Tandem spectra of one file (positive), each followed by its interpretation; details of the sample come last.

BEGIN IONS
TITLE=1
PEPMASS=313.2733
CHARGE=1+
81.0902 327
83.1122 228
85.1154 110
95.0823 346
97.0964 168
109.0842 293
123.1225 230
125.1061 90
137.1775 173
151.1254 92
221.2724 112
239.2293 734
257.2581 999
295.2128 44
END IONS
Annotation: Ion formula probably C19H37O3+. A better scan would help confirm this. Some main peaks are unassigned, so the spectrum may be mixed. Retention 1401 s.

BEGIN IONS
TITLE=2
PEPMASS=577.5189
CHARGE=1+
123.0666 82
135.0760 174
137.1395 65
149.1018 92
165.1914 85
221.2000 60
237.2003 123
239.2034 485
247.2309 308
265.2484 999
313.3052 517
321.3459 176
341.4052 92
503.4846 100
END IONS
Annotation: Ion formula probably C37H69O4+. A better scan would help confirm this. Some main peaks are unassigned, so the spectrum may be mixed. Retention 1410 s.

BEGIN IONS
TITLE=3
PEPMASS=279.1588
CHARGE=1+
137.0965 38
149.0237 999 C8H5O3+ loss of C8H18O
279.1576 173 C16H23O4+ precursor
END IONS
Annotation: C16H23O4+; most likely C16H22O4 as [M+H]+. No structure assigned. Retention 1402 s.
Ranked candidates for C16H22O4 [M+H]+: 30% Dibutyl phthalate, CCCCOC(=O)c1ccccc1C(=O)OCCCC; 9% Diisobutyl phthalate, CC(C)COC(=O)c1ccccc1C(=O)OCC(C)C; 6% Octyl hydrogen phthalate, CCCCCCCCOC(=O)c1ccccc1C(=O)O; 3% Butyl isobutyl phthalate, CCCCOC(=O)c1ccccc1C(=O)OCC(C)C; 52% something else

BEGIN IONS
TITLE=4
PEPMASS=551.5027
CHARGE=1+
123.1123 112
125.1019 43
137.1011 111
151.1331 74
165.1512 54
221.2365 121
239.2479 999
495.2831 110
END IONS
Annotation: Ion formula probably C35H67O4+. Some main peaks are unassigned, so the spectrum may be mixed. Retention 1399 s.

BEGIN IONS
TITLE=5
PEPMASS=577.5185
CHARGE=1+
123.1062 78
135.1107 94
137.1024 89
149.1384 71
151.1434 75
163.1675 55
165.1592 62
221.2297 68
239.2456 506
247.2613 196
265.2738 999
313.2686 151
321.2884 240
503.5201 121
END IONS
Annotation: Ion formula probably C37H69O4+. Some main peaks are unassigned, so the spectrum may be mixed. Retention 1401 s.

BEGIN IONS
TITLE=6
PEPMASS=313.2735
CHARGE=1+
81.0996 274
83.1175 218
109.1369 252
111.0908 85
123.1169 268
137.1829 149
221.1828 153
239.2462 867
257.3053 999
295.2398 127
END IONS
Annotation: Ion formula probably C19H37O3+. Possibly formed in the source. Some main peaks are unassigned, so the spectrum may be mixed. Retention 1411 s.

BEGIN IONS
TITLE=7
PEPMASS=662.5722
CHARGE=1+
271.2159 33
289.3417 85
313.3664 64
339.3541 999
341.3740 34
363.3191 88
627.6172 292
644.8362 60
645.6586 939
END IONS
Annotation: Ion formula probably C41H76NO5+. A better scan would help confirm this. Some main peaks are unassigned, so the spectrum may be mixed. Retention 1400 s.

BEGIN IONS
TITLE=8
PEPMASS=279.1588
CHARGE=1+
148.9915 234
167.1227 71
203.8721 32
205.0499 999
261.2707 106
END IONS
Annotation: Ion formula C16H23O4+; adduct and structure open. A better scan would help confirm this. Some main peaks are unassigned, so the spectrum may be mixed. Retention 1402 s.

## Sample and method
Species: Homo sapiens
Mass spectrometer: LTQ Orbitrap Velos
Sample metadata: treatment: Ebola virus infection; time: 24 h; extract: chloroform/methanol lipid phase (MPLEx); method: lipidomics LC-MS/MS positive mode, LTQ Orbitrap Velos; material: hepatocarcinoma cell line cells
Study: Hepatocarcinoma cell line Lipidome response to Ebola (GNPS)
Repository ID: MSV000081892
